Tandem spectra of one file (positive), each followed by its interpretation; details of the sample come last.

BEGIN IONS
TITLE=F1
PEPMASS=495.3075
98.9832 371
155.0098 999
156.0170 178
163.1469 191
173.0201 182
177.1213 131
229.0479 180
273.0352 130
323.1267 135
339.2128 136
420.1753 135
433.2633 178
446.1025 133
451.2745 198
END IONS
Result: Ion formula C24H48O8P+; adduct and structure open. A better scan would help confirm this. Retention time: 10.0 min.

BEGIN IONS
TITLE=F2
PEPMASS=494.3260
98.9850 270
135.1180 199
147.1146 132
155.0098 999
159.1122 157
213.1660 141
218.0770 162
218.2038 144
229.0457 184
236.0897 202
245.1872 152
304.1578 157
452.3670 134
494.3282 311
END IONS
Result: Ion formula probably C28H48NO4S+. A better scan would help confirm this. Some main peaks are unassigned, so the spectrum may be mixed. Retention time: 10.1 min.

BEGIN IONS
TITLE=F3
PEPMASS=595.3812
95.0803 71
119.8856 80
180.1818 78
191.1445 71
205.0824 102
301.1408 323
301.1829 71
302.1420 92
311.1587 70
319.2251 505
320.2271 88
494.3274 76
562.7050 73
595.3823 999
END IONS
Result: Not annotated. Retention time: 10.1 min.

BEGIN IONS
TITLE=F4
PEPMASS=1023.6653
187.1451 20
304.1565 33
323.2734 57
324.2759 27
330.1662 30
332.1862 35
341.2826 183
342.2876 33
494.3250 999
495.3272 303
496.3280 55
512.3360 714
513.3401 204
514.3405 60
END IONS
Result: Ion formula probably C62H91N2O10+. Class: Steroids and steroid derivatives. Retention time: 10.1 min.
Assigned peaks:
  512.3360 C31H46NO5+
  494.3250 C31H44NO4+
  341.2826 C24H37O+
  323.2734 C24H35+

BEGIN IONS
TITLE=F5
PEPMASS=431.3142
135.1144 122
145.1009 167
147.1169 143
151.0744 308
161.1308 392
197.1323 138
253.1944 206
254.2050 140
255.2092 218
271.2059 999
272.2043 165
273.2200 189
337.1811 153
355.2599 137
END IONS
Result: Ion C27H43O4+, likely [M+H]+ of C27H42O4; structure open. Retention time: 10.1 min.
Assigned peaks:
  355.2599 C24H35O2+ (loss of C3H8O2)
  273.2200 C19H29O+ (loss of C8H14O3)
  271.2059 C19H27O+ (loss of C8H16O3)
  255.2092 C19H27+ (loss of C8H16O4)
  253.1944 C19H25+ (loss of C8H18O4)
  197.1323 C15H17+
  161.1308 C12H17+
  151.0744 C9H11O2+
  147.1169 C11H15+
  145.1009 C11H13+

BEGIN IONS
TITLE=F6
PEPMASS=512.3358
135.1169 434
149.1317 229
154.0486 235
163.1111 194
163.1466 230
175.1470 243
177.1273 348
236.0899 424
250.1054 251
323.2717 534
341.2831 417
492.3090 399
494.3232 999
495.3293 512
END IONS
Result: Ion formula probably C31H46NO5+. Retention time: 10.2 min.
Assigned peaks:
  495.3293 C31H45NO4+•
  494.3232 C31H44NO4+ (loss of H2O)
  341.2831 C24H37O+ (loss of C7H9NO4)
  323.2717 C24H35+ (loss of C7H11NO5)
  250.1054 C13H16NO4+
  236.0899 C12H14NO4+
  177.1273 C12H17O+
  175.1470 C13H19+
  163.1466 C12H19+
  163.1111 C11H15O+
  154.0486 C7H8NO3+
  149.1317 C11H17+
  135.1169 C10H15+

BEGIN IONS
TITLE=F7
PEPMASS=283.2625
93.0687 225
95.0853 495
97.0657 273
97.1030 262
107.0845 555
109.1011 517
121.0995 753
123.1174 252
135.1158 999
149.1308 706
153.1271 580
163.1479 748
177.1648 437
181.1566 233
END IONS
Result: Ion formula probably C18H35O2+. Another ion of the same compound would help confirm this. Retention time: 10.2 min.

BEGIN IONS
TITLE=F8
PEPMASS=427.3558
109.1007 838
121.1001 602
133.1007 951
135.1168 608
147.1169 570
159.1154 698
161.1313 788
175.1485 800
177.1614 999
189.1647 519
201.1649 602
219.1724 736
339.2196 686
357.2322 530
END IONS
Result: Ion formula C29H47O2+; adduct and structure open. Retention time: 10.3 min.
Assigned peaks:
  219.1724 C15H23O+
  175.1485 C13H19+
  161.1313 C12H17+
  159.1154 C12H15+
  147.1169 C11H15+
  135.1168 C10H15+
  133.1007 C10H13+
  121.1001 C9H13+
  109.1007 C8H13+

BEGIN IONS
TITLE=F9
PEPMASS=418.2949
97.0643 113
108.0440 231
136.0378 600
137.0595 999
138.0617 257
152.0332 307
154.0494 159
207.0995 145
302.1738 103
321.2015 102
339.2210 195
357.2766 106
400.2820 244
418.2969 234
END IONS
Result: Tentatively the lipid FA 18:1 amide of 5-aminosalicylic acid (C25H39NO4, [M+H]+). Retention time: 10.3 min.
Assigned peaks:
  418.2969 C25H40NO4+ (precursor)
  400.2820 C25H38NO3+ (loss of H2O)
  357.2766 C24H37O2+ (loss of CH3NO2)
  302.1738 C18H24NO3+ (loss of C7H16O)
  207.0995 C12H15O3+
  154.0494 C7H8NO3+
  152.0332 C7H6NO3+
  137.0595 C8H9O2+
  136.0378 C7H6NO2+
  108.0440 C6H6NO+
  97.0643 C6H9O+

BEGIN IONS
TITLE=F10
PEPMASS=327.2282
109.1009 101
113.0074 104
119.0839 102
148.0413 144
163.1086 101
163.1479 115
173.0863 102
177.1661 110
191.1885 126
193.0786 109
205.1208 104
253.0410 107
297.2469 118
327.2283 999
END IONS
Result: Ion formula probably C20H32NaO2+. A better scan would help confirm this. Retention time: 10.5 min.

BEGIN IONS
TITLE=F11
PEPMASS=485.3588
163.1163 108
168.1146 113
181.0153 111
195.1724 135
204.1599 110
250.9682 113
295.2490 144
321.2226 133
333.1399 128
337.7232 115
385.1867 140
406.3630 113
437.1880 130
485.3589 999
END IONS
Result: Ion formula probably C31H49O4+. A better scan would help confirm this. Some main peaks are unassigned, so the spectrum may be mixed. Retention time: 10.5 min.

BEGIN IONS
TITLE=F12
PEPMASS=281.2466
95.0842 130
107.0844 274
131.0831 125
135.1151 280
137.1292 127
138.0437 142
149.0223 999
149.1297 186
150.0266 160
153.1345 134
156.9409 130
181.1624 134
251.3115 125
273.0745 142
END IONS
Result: Ion formula probably C18H33O2+. Some main peaks are unassigned, so the spectrum may be mixed. Retention time: 10.5 min.

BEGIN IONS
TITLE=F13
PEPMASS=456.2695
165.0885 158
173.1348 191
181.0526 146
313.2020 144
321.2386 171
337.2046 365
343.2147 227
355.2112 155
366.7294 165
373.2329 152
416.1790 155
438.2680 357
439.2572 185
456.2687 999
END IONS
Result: Ion formula probably C25H39NNaO5+. Another ion of the same compound would help confirm this. Retention time: 10.7 min.

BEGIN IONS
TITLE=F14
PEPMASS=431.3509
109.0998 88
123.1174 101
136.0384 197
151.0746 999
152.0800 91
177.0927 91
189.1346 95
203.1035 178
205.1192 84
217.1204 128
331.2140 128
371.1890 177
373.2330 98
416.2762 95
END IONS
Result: Ion formula probably C28H47O3+. Retention time: 10.8 min.
Assigned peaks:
  217.1204 C14H17O2+
  151.0746 C9H11O2+
  123.1174 C9H15+
  109.0998 C8H13+

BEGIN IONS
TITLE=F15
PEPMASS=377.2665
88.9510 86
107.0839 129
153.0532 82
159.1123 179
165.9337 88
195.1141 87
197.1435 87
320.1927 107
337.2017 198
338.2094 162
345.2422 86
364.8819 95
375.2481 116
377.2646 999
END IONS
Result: Ion formula C21H38NaO4+; adduct and structure open. Another ion of the same compound would help confirm this. Retention time: 11.0 min.

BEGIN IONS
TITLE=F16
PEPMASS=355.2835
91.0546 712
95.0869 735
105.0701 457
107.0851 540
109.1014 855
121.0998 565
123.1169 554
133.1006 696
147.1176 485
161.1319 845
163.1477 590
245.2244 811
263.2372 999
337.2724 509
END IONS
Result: Ion C21H39O4+, likely [M+H]+ of C21H38O4; structure open. Retention time: 11.0 min.
Assigned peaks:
  337.2724 C21H37O3+ (loss of H2O)
  263.2372 C18H31O+ (loss of C3H8O3)
  245.2244 C18H29+ (loss of C3H10O4)
  163.1477 C12H19+ (loss of C9H20O4)
  161.1319 C12H17+ (loss of C9H22O4)
  133.1006 C10H13+
  123.1169 C9H15+
  121.0998 C9H13+
  109.1014 C8H13+
  107.0851 C8H11+
  105.0701 C8H9+
  91.0546 C7H7+

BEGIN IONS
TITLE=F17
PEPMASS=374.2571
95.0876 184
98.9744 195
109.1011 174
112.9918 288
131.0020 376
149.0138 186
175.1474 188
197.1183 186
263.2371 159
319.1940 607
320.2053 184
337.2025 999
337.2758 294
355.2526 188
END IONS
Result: Fragments with one fitting formula: 109.1011 C8H13+. Retention time: 11.0 min.

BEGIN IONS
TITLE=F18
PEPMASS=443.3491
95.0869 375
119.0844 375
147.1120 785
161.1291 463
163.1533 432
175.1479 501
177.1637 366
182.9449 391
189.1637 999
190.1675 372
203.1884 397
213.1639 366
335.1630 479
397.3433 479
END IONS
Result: Ion formula probably C29H47O3+. A better scan would help confirm this. Some main peaks are unassigned, so the spectrum may be mixed. Retention time: 11.1 min.

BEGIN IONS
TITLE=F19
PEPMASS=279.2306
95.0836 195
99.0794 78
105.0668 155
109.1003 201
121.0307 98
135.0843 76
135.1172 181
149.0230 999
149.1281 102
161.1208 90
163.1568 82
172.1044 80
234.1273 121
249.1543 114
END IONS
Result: Ion formula C18H31O2+; adduct and structure open. A better scan would help confirm this. Some main peaks are unassigned, so the spectrum may be mixed. Retention time: 11.1 min.

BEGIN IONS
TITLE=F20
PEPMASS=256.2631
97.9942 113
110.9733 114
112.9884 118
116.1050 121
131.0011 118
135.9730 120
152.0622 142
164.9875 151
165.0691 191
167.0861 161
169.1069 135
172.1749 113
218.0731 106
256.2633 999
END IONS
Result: Ion C16H34NO+, likely [M+H]+ of C16H33NO; structure open. Some main peaks are unassigned, so the spectrum may be mixed. Retention time: 11.3 min.

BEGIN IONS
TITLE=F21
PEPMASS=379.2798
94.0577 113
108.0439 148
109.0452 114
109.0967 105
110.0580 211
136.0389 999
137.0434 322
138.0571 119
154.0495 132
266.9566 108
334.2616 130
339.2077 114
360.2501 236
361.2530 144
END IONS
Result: Ion formula probably C21H40NaO4+. Another ion of the same compound would help confirm this. Some main peaks are unassigned, so the spectrum may be mixed. Retention time: 11.6 min.

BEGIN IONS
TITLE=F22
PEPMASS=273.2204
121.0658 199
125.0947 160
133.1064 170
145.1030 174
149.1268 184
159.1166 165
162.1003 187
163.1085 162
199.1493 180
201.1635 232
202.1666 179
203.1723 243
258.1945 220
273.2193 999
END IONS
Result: Ion formula C19H29O+; adduct and structure open. Some main peaks are unassigned, so the spectrum may be mixed. Retention time: 11.7 min.

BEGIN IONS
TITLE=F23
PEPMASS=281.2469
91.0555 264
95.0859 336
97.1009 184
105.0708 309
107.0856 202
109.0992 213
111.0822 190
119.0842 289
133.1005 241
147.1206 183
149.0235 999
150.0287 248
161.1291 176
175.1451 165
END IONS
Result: Ion formula C18H33O2+; adduct and structure open. Some main peaks are unassigned, so the spectrum may be mixed. Retention time: 11.8 min.

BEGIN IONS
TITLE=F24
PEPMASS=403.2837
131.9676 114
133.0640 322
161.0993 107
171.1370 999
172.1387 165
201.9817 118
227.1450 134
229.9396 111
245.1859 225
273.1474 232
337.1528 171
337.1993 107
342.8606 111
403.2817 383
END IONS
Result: Ion formula probably C25H39O4+. A better scan would help confirm this. Retention time: 11.9 min.

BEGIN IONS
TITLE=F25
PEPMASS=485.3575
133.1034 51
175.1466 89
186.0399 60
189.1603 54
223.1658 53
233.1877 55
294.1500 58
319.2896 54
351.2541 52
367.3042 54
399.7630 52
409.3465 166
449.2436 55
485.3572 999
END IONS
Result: Not annotated. Retention time: 12.1 min.

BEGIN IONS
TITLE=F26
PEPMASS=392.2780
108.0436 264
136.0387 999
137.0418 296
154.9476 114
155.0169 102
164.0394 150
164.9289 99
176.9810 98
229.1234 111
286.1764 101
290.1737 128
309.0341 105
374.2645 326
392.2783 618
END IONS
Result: Ion formula probably C23H38NO4+. Retention time: 12.1 min.
Assigned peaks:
  392.2783 C23H38NO4+ (precursor)
  290.1737 C17H24NO3+ (loss of C6H14O)
  136.0387 C7H6NO2+
  108.0436 C6H6NO+

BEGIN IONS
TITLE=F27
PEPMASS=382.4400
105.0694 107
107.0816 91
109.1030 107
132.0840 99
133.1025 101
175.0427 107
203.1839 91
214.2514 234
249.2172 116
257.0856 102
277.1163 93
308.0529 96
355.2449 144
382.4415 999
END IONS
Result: Ion formula probably C26H56N+. Retention time: 12.1 min.

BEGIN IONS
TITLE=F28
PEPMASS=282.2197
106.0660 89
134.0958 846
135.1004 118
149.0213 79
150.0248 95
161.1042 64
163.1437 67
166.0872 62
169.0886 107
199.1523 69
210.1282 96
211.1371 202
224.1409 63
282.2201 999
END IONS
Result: Ion C20H28N+, likely [M+H]+ of C20H27N; structure open. A better scan would help confirm this. Retention time: 12.2 min.
Assigned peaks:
  282.2201 C20H28N+ (precursor)
  224.1409 C16H18N+ (loss of C4H10)
  210.1282 C15H16N+ (loss of C5H12)
  169.0886 C12H11N+•
  134.0958 C9H12N+ (loss of C11H16)

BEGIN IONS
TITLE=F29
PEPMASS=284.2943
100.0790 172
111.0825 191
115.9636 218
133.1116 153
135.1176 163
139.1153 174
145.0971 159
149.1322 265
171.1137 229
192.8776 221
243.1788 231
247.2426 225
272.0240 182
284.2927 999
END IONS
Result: Ion formula probably C18H38NO+. A better scan would help confirm this. Some main peaks are unassigned, so the spectrum may be mixed. Retention time: 12.5 min.

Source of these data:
Listed for the study as a whole: Homo sapiens, Rattus norvegicus
MS platform: maXis
Preparation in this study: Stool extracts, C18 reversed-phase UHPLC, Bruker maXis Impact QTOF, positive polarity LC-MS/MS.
Run details: material: stool; method: C18 RP-UHPLC, positive mode, Bruker maXis Impact
Dataset: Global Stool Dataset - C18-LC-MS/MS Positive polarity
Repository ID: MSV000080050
